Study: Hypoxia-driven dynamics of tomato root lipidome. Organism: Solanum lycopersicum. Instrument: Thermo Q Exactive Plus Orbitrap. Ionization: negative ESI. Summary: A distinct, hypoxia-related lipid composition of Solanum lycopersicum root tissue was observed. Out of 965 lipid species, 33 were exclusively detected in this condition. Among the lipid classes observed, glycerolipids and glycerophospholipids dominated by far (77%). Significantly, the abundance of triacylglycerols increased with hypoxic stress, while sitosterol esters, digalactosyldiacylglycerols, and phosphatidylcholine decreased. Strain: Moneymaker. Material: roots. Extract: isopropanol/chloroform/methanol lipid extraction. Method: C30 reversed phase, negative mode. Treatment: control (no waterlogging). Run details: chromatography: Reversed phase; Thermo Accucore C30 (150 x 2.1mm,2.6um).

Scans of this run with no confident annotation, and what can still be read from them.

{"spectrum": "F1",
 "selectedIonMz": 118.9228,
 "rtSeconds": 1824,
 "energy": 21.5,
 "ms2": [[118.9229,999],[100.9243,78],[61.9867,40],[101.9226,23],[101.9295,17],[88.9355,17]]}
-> Likely inorganic or metal-containing ion. The spectrum may be mixed.

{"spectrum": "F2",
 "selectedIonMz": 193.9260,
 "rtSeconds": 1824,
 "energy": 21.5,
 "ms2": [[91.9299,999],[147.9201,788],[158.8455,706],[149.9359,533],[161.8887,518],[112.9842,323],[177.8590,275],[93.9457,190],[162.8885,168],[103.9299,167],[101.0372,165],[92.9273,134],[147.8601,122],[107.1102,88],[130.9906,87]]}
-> Likely inorganic or metal-containing ion. The spectrum may be mixed.

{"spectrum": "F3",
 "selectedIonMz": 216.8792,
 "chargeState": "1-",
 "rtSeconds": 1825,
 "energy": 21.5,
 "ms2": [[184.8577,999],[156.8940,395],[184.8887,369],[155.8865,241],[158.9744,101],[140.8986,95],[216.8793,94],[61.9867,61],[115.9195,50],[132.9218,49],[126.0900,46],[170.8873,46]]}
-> Likely inorganic or metal-containing ion. The spectrum may be mixed.

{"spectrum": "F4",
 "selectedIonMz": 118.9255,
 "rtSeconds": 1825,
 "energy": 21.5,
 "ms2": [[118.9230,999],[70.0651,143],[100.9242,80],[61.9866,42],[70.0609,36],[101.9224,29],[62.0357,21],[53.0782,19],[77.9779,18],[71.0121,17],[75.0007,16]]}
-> Likely inorganic or metal-containing ion. This scan alone may not settle the call. The spectrum may be mixed.

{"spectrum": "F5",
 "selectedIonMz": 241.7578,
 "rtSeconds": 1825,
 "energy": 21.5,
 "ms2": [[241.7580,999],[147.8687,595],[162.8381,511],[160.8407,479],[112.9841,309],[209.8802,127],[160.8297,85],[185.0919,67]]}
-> Likely inorganic or metal-containing ion.

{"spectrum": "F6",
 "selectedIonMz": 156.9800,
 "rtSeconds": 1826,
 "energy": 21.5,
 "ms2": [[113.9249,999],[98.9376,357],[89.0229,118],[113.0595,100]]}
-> Likely inorganic or metal-containing ion.

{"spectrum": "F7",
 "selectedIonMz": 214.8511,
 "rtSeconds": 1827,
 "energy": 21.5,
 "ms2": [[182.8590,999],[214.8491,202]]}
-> Likely inorganic or metal-containing ion. This scan alone may not settle the call. The spectrum may be mixed.

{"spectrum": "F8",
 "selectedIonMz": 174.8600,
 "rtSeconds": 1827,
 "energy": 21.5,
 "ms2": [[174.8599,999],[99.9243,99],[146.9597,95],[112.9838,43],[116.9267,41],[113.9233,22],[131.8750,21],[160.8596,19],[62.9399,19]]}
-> Likely inorganic or metal-containing ion.
